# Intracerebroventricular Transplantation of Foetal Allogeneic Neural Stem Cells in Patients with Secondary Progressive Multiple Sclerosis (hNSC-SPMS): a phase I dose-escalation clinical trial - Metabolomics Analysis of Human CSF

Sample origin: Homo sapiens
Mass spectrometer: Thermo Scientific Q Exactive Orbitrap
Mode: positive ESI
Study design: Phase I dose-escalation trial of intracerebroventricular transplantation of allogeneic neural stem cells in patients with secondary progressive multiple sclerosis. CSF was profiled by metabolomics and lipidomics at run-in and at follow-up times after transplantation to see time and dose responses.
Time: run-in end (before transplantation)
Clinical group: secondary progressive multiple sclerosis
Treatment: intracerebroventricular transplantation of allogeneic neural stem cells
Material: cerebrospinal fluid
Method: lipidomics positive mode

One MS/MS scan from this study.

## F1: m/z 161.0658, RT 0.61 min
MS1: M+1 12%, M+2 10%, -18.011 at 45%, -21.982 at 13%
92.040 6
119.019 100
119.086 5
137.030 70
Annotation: Probably not a sample metabolite as such: magnesium adduct ion, MgC5H13O4+. A better scan would help confirm this. Estimated probability 0.79.
